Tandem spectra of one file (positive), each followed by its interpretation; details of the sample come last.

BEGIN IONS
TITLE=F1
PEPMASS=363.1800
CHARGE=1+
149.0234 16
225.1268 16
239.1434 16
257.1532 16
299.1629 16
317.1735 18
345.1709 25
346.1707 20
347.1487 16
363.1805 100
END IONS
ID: Likely formula C20H26O6 ([M+H]+, ion C20H27O6+). (p = 0.87). Observed at 376 s.
Annotated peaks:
- m/z 149.0234 C8H5O3+
- m/z 225.1268 C16H17O+
- m/z 239.1434 C17H19O+
- m/z 257.1532 C17H21O2+
- m/z 299.1629 C19H23O3+ (loss of CH2O2 + H2O)
- m/z 317.1735 C19H25O4+ (loss of CH2O2)
- m/z 345.1709 C20H25O5+ (loss of H2O)
- m/z 347.1487 C19H23O6+ (loss of CH4)
- m/z 363.1805 precursor

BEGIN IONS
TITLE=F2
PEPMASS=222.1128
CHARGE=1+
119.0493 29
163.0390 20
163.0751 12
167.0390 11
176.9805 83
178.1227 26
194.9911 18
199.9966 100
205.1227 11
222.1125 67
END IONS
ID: Ion formula probably C12H16NO3+. Much of the strong signal is not assigned to this ion. Observed at 377 s.

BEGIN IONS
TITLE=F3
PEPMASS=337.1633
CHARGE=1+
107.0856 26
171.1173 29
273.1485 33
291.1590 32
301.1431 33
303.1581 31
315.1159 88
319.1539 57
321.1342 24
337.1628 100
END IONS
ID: Likely formula C18H24O6 ([M+H]+, ion C18H25O6+). (p = 0.90). Observed at 377 s.
Annotated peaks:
- m/z 107.0856 C8H11+
- m/z 171.1173 C13H15+
- m/z 273.1485 C17H21O3+ (loss of CH2O2 + H2O)
- m/z 291.1590 C17H23O4+ (loss of CH2O2)
- m/z 301.1431 C18H21O4+ (loss of 2 H2O)
- m/z 319.1539 C18H23O5+ (loss of H2O)
- m/z 321.1342 C17H21O6+ (loss of CH4)
- m/z 337.1628 precursor
Ranked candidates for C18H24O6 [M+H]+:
- Dihydrotetrodecamycin, CC1OC(=O)C2=C1OC1C(O)C3(O)CCCCC3C(C)(C2=O)C1C, p=0.04
- CC(O)C1OC(=O)CC2C3(C)CCCC4(C)C(=O)OC(C43)C3OC132 (in silico), p=0.03
- CCCC1C2=C(CCC3=C(CC1CC)C(=O)OC3O)C(O)OC2=O, p=0.03
- other, p=0.90

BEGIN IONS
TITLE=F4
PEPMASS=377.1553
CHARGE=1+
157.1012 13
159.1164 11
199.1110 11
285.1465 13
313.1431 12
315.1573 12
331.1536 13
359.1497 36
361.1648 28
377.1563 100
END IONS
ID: Small ions: 159.1164 C12H15+, 157.1012 C12H13+. No confident formula. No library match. Observed at 379 s.

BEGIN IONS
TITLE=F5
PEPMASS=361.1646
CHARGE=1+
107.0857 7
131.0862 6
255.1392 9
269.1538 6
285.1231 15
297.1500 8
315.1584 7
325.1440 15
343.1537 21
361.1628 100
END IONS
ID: Likely formula C20H24O6 ([M+H]+, ion C20H25O6+). (p = 0.85). Observed at 381 s.
Annotated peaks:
- m/z 107.0857 C8H11+
- m/z 131.0862 C10H11+
- m/z 255.1392 C17H19O2+
- m/z 269.1538 C18H21O2+ (loss of C2H4O4)
- m/z 297.1500 C19H21O3+ (loss of CH2O2 + H2O)
- m/z 315.1584 C19H23O4+ (loss of CH2O2)
- m/z 325.1440 C20H21O4+ (loss of 2 H2O)
- m/z 343.1537 C20H23O5+ (loss of H2O)
- m/z 361.1628 precursor
Ranked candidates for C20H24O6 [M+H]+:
- Triptolide, CC(C)C12OC1C1OC13C1(C)CCC4=C(COC4=O)C1CC1OC13C2O, p=0.44
- CC1=C(O)C(=O)C2C3(C)C(=O)C(O)=CC(C)C3CC3OC(=O)CC1C32C (in silico), p=0.03
- other, p=0.53

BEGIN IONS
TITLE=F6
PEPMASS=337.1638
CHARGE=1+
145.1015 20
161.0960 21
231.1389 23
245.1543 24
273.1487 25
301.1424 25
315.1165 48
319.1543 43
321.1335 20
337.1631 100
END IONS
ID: Likely formula C18H24O6 ([M+H]+, ion C18H25O6+). (p = 0.90). Observed at 383 s.
Annotated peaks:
- m/z 145.1015 C11H13+
- m/z 161.0960 C11H13O+
- m/z 231.1389 C15H19O2+
- m/z 245.1543 C16H21O2+ (loss of C2H4O4)
- m/z 273.1487 C17H21O3+ (loss of CH2O2 + H2O)
- m/z 301.1424 C18H21O4+ (loss of 2 H2O)
- m/z 319.1543 C18H23O5+ (loss of H2O)
- m/z 321.1335 C17H21O6+ (loss of CH4)
- m/z 337.1631 precursor
Ranked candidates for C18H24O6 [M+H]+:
- Dihydrotetrodecamycin, CC1OC(=O)C2=C1OC1C(O)C3(O)CCCCC3C(C)(C2=O)C1C, p=0.04
- CC(O)C1OC(=O)CC2C3(C)CCCC4(C)C(=O)OC(C43)C3OC132 (in silico), p=0.03
- CCCC1C2=C(CCC3=C(CC1CC)C(=O)OC3O)C(O)OC2=O, p=0.03
- other, p=0.90

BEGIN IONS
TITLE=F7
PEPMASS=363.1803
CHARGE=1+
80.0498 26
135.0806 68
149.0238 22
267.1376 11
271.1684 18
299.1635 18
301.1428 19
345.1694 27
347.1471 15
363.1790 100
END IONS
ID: Likely formula C20H26O6 ([M+H]+, ion C20H27O6+). (p = 0.84). Observed at 386 s.
Annotated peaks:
- m/z 135.0806 C9H11O+
- m/z 149.0238 C8H5O3+
- m/z 267.1376 C18H19O2+ (loss of C2H8O4)
- m/z 271.1684 C18H23O2+ (loss of C2H4O4)
- m/z 299.1635 C19H23O3+ (loss of CH2O2 + H2O)
- m/z 301.1428 C18H21O4+ (loss of C2H6O2)
- m/z 345.1694 C20H25O5+ (loss of H2O)
- m/z 347.1471 C19H23O6+ (loss of CH4)
- m/z 363.1790 precursor
Ranked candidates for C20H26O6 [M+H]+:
- CC1CC2OC(=O)C3(C)C(=O)CCC(C)(C23)C12CCC1(COC(=O)C1)O2, p=0.04
- CC1=CC(=O)C(O)C2(C)C1CC1OC(=O)CC3C(C)C(O)C(=O)C2C13C, p=0.03
- CC1C(=O)C23CC1CCC2C12COC(=O)C1C(C)(C)C(O)CC2OC3=O, p=0.03
- other, p=0.90

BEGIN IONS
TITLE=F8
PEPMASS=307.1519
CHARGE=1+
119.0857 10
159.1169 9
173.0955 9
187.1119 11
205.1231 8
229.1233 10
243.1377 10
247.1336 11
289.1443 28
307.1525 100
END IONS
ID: Ion formula probably C17H23O5+. (p = 0.62). Observed at 388 s.
Annotated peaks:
- m/z 119.0857 C9H11+
- m/z 159.1169 C12H15+
- m/z 173.0955 C12H13O+
- m/z 187.1119 C13H15O+
- m/z 205.1231 C13H17O2+
- m/z 229.1233 C15H17O2+ (loss of C2H6O3)
- m/z 243.1377 C16H19O2+ (loss of CH2O2 + H2O)
- m/z 247.1336 C15H19O3+ (loss of C2H4O2)
- m/z 289.1443 C17H21O4+ (loss of H2O)
- m/z 307.1525 precursor

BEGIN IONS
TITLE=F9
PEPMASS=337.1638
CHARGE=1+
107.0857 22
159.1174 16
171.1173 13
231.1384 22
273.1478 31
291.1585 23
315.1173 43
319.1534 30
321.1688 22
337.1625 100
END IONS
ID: Likely formula C18H24O6 ([M+H]+, ion C18H25O6+). (p = 0.92). Observed at 390 s.
Annotated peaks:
- m/z 107.0857 C8H11+
- m/z 159.1174 C12H15+
- m/z 171.1173 C13H15+
- m/z 231.1384 C15H19O2+
- m/z 273.1478 C17H21O3+ (loss of CH2O2 + H2O)
- m/z 291.1585 C17H23O4+ (loss of CH2O2)
- m/z 319.1534 C18H23O5+ (loss of H2O)
- m/z 337.1625 precursor
Ranked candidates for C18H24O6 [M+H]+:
- Dihydrotetrodecamycin, CC1OC(=O)C2=C1OC1C(O)C3(O)CCCCC3C(C)(C2=O)C1C, p=0.04
- CC(O)C1OC(=O)CC2C3(C)CCCC4(C)C(=O)OC(C43)C3OC132 (in silico), p=0.03
- CCCC1C2=C(CCC3=C(CC1CC)C(=O)OC3O)C(O)OC2=O, p=0.03
- other, p=0.90

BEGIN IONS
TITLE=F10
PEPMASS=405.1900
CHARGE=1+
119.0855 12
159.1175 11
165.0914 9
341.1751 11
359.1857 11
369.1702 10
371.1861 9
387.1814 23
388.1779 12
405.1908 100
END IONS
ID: The ion is C22H29O7+. This scan alone may not settle the call. (p = 0.96). Observed at 393 s.
Annotated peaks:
- m/z 119.0855 C9H11+
- m/z 159.1175 C12H15+
- m/z 165.0914 C10H13O2+
- m/z 341.1751 C21H25O4+ (loss of CH2O2 + H2O)
- m/z 359.1857 C21H27O5+ (loss of CH2O2)
- m/z 369.1702 C22H25O5+ (loss of 2 H2O)
- m/z 387.1814 C22H27O6+ (loss of H2O)
- m/z 405.1908 precursor

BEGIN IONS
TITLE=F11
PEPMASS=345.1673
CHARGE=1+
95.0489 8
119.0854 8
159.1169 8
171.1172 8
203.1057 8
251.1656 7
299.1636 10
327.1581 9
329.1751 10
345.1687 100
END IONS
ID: The ion is C20H25O5+. This scan alone may not settle the call. (p = 0.94). Observed at 395 s.
Annotated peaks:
- m/z 95.0489 C6H7O+
- m/z 119.0854 C9H11+
- m/z 159.1169 C12H15+
- m/z 171.1172 C13H15+
- m/z 203.1057 C13H15O2+
- m/z 299.1636 C19H23O3+ (loss of CH2O2)
- m/z 327.1581 C20H23O4+ (loss of H2O)
- m/z 345.1687 precursor

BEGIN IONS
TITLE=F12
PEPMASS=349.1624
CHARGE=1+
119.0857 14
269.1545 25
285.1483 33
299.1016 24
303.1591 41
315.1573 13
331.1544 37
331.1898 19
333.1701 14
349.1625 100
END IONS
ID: Ion formula probably C19H25O6+. (p = 0.63). Observed at 397 s.
Annotated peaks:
- m/z 119.0857 C9H11+
- m/z 269.1545 C18H21O2+ (loss of CH4O4)
- m/z 285.1483 C18H21O3+ (loss of CH2O2 + H2O)
- m/z 303.1591 C18H23O4+ (loss of CH2O2)
- m/z 331.1544 C19H23O5+ (loss of H2O)
- m/z 349.1625 precursor

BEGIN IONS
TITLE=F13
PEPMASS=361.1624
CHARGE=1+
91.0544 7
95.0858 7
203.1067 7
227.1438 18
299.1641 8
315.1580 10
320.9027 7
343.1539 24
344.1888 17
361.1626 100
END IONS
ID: Ion formula probably C20H25O6+. (p = 0.58). Observed at 398 s.
Annotated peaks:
- m/z 91.0544 C7H7+
- m/z 95.0858 C7H11+
- m/z 203.1067 C13H15O2+
- m/z 227.1438 C16H19O+
- m/z 299.1641 C19H23O3+ (loss of CH2O3)
- m/z 315.1580 C19H23O4+ (loss of CH2O2)
- m/z 343.1539 C20H23O5+ (loss of H2O)
- m/z 361.1626 precursor

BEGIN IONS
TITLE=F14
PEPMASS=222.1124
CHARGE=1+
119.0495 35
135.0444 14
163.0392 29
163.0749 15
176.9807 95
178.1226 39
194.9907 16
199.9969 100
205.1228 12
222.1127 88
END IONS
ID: Ion formula probably C12H16NO3+. Observed at 398 s.

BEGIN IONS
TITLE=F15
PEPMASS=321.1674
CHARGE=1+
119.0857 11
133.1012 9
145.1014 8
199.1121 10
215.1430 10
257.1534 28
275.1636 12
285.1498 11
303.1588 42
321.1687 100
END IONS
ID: Ion formula probably C18H25O5+. (p = 0.60). Observed at 402 s.
Annotated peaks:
- m/z 119.0857 C9H11+
- m/z 133.1012 C10H13+
- m/z 145.1014 C11H13+
- m/z 199.1121 C14H15O+
- m/z 215.1430 C15H19O+
- m/z 257.1534 C17H21O2+ (loss of CH2O2 + H2O)
- m/z 275.1636 C17H23O3+ (loss of CH2O2)
- m/z 285.1498 C18H21O3+ (loss of 2 H2O)
- m/z 303.1588 C18H23O4+ (loss of H2O)
- m/z 321.1687 precursor

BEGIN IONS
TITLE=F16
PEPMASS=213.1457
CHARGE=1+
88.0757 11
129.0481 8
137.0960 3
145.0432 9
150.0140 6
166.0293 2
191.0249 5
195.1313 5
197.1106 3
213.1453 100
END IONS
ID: The ion is C10H22NaO3+. This ion alone may not settle the call. Observed at 402 s.

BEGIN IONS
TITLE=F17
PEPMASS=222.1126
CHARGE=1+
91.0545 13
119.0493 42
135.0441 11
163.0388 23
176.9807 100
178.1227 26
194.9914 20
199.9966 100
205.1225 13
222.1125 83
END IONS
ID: Ion formula probably C12H16NO3+. This scan alone may not settle the call. Much of the strong signal is not assigned to this ion. Observed at 404 s.

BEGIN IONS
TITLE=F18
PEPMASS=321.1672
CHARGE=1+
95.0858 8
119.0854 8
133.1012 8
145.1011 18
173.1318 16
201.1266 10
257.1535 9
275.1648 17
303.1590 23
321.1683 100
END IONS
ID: Ion formula probably C18H25O5+. This scan alone may not settle the call. (p = 0.60). Observed at 408 s.
Annotated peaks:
- m/z 95.0858 C7H11+
- m/z 119.0854 C9H11+
- m/z 133.1012 C10H13+
- m/z 145.1011 C11H13+
- m/z 173.1318 C13H17+
- m/z 201.1266 C14H17O+
- m/z 257.1535 C17H21O2+ (loss of CH2O2 + H2O)
- m/z 275.1648 C17H23O3+ (loss of CH2O2)
- m/z 303.1590 C18H23O4+ (loss of H2O)
- m/z 321.1683 precursor

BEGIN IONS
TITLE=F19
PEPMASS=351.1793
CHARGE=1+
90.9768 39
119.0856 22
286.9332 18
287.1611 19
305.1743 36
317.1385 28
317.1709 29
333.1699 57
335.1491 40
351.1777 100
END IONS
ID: Ion formula probably C19H27O6+. (p = 0.85). Observed at 409 s.
Annotated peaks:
- m/z 119.0856 C9H11+
- m/z 305.1743 C18H25O4+ (loss of CH2O2)
- m/z 317.1385 C18H21O5+ (loss of CH6O)
- m/z 333.1699 C19H25O5+ (loss of H2O)
- m/z 335.1491 C18H23O6+ (loss of CH4)
- m/z 351.1777 precursor

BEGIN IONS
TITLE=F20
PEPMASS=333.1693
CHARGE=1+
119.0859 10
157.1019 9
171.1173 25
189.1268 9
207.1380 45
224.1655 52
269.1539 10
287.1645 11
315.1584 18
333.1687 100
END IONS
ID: Likely formula C19H24O5 ([M+H]+, ion C19H25O5+). (p = 0.84). Observed at 411 s.
Annotated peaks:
- m/z 119.0859 C9H11+
- m/z 157.1019 C12H13+
- m/z 171.1173 C13H15+
- m/z 189.1268 C13H17O+
- m/z 207.1380 C13H19O2+
- m/z 269.1539 C18H21O2+ (loss of CH2O2 + H2O)
- m/z 287.1645 C18H23O3+ (loss of CH2O2)
- m/z 315.1584 C19H23O4+ (loss of H2O)
- m/z 333.1687 precursor
Ranked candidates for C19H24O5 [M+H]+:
- Gibberellin A4, C=C1CC23CC1CCC2C12CCC(O)C(C)(C(=O)O1)C2C3C(=O)O, p=0.31
- Nagilactone g, CC(C)C1OC(=O)C=C2C3(C)CCCC4(C)C(=O)OC(C43)C3OC213, p=0.11
- CC(C)C1OC(=O)C=C2C1=CC1OC(=O)C3(C)CCC(O)C2(C)C13, p=0.07
- CC12CCCC3(COC1=O)C2C(C(=O)O)C12CC(=O)C(CCC13)C2, p=0.03
- other, p=0.48

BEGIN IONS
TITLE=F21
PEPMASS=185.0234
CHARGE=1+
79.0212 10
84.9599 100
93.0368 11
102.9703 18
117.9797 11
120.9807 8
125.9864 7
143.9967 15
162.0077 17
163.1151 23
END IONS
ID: Likely calcium adduct ion: CaC5H9N2O3+. This scan alone may not settle the call. (p = 0.91). Observed at 412 s.

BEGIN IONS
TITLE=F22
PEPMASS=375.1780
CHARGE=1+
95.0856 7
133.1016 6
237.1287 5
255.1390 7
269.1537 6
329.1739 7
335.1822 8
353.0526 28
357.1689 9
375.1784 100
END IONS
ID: Likely formula C21H26O6 ([M+H]+, ion C21H27O6+). This scan alone may not settle the call. (p = 0.76). Observed at 414 s.
Annotated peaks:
- m/z 95.0856 C7H11+
- m/z 133.1016 C10H13+
- m/z 237.1287 C17H17O+
- m/z 255.1390 C17H19O2+
- m/z 269.1537 C18H21O2+
- m/z 329.1739 C20H25O4+ (loss of CH2O2)
- m/z 357.1689 C21H25O5+ (loss of H2O)
- m/z 375.1784 precursor

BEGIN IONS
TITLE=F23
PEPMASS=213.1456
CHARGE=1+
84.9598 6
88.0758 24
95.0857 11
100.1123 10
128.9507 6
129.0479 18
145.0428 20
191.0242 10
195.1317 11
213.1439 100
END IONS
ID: No confident formula. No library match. Observed at 414 s.

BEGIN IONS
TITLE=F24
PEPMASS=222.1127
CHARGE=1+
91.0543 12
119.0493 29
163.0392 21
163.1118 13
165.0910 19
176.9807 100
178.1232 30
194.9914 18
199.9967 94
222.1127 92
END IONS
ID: Ion formula probably C12H16NO3+. Observed at 415 s.

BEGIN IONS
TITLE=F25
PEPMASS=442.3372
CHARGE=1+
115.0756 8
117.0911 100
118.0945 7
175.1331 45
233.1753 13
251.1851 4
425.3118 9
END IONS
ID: [M+NH4]+ of C21H44O8, probably PPG (7), CC(O)COC(C)COC(C)COC(C)COC(C)COC(C)COC(C)CO. Class: Organooxygen compounds. (p = 0.75). Observed at 416 s.
Annotated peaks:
- m/z 115.0756 C6H11O2+
- m/z 117.0911 C6H13O2+
- m/z 175.1331 C9H19O3+
- m/z 233.1753 C12H25O4+
- m/z 251.1851 C12H27O5+
- m/z 425.3118 C21H45O8+ (loss of NH3)
Ranked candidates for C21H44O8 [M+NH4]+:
- PPG (7), CC(O)COC(C)COC(C)COC(C)COC(C)COC(C)COC(C)CO, p=0.75
- CC(O)COCC(C)OCC(C)OCC(C)OCC(C)OCC(C)OCC(C)O, p=0.04
- other, p=0.21

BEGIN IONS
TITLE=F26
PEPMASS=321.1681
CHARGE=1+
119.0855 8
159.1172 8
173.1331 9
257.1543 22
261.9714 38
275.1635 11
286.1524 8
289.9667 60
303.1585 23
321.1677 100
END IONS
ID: Ion formula probably C18H25O5+. (p = 0.63). Observed at 417 s.
Annotated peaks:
- m/z 119.0855 C9H11+
- m/z 159.1172 C12H15+
- m/z 173.1331 C13H17+
- m/z 257.1543 C17H21O2+ (loss of CH2O2 + H2O)
- m/z 275.1635 C17H23O3+ (loss of CH2O2)
- m/z 303.1585 C18H23O4+ (loss of H2O)
- m/z 321.1677 precursor

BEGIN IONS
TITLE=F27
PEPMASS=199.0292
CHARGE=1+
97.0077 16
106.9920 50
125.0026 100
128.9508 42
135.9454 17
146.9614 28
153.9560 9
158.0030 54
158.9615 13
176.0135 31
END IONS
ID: Reads as inorganic or metal-containing ion. This scan alone may not settle the call. (p = 0.78). Observed at 418 s.

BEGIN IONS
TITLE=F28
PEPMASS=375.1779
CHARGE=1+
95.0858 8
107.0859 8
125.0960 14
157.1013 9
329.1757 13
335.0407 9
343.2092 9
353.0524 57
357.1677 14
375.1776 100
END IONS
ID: Ion formula probably C19H28NaO6+. (p = 0.65). Observed at 419 s.
Annotated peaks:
- m/z 95.0858 C7H11+
- m/z 107.0859 C8H11+
- m/z 125.0960 C8H13O+
- m/z 157.1013 C12H13+
- m/z 357.1677 C19H26NaO5+ (loss of H2O)
- m/z 375.1776 precursor

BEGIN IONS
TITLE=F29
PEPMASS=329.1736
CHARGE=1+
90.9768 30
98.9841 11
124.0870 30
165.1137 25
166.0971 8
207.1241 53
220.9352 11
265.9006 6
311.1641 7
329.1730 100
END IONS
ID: Ion formula probably C20H25O4+. This scan alone may not settle the call. Observed at 420 s.

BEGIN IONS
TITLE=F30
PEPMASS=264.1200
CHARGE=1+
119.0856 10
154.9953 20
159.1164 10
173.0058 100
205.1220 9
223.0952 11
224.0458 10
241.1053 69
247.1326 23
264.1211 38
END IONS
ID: Small ions: 119.0856 C9H11+. No confident formula. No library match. Observed at 420 s.

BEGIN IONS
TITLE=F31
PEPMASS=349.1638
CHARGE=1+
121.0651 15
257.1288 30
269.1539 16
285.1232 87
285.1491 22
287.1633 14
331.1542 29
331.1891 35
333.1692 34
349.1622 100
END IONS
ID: Likely formula C19H24O6 ([M+H]+, ion C19H25O6+). (p = 0.75). Observed at 422 s.
Annotated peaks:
- m/z 121.0651 C8H9O+
- m/z 269.1539 C18H21O2+ (loss of CH4O4)
- m/z 285.1491 C18H21O3+ (loss of CH2O2 + H2O)
- m/z 287.1633 C18H23O3+ (loss of CH2O3)
- m/z 331.1542 C19H23O5+ (loss of H2O)
- m/z 349.1622 precursor
Ranked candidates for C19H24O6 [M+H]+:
- CC(C)C1OC(=O)C=C2C3(C)CCC(O)C4(C)C(=O)OC(C34)C3OC213, p=0.20
- 2,3-dihydro,2-hydroxypodolide, CC(C)C1OC(=O)C=C2C3(C)CC(O)CC4(C)C(=O)OC(C43)C3OC213, p=0.12
- CC(CO)C1OC(=O)C=C2C3(C)CCCC4(C)C(=O)OC(C43)C3OC213, p=0.09
- Eurycomalactone, CC1=CC(=O)C(O)C2(C)C1CC(=O)C1(C)C3C(=O)OC(C3C)C(O)C12, p=0.04
- other, p=0.55

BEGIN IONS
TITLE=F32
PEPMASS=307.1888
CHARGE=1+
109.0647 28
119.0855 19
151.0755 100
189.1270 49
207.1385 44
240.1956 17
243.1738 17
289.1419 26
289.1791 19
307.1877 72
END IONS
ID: Mass differences fit H2O to 289.1791, CH2O2 + H2O to 243.1738. Small ions: 119.0855 C9H11+. No confident formula. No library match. Observed at 422 s.

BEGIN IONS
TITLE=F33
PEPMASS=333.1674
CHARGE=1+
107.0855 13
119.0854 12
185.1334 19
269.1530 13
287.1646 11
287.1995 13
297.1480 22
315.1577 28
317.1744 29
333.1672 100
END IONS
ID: Mass differences fit H2O to 315.1577, 2 H2O to 297.1480, CH2O2 + H2O to 269.1530. Formula candidates: C19H25O5+ 0.85. Assuming C19H25O5+: fragments: 315.1577 C19H23O4+, 297.1480 C19H21O3+, 287.1646 C18H23O3+, 269.1530 C18H21O2+, 185.1334 C14H17+, 119.0854 C9H11+, 107.0855 C8H11+. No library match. Observed at 423 s.

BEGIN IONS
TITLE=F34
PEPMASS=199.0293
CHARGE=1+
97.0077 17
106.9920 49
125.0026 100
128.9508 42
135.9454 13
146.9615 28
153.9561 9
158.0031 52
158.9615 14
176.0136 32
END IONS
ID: Reads as inorganic or metal-containing ion. This scan alone may not settle the call. (p = 0.78). Observed at 424 s.

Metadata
Source given for the study: environmental samples
Mass spectrometer: Q Exactive
Study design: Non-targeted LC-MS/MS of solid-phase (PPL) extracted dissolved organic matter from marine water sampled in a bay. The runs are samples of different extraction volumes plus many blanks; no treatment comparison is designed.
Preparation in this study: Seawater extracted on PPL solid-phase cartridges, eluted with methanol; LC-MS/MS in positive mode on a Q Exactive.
Material: seawater dissolved organic matter
Method: positive mode
Extract: PPL solid-phase extraction
Study: Marine DOM Hawaii K-Bay Survey
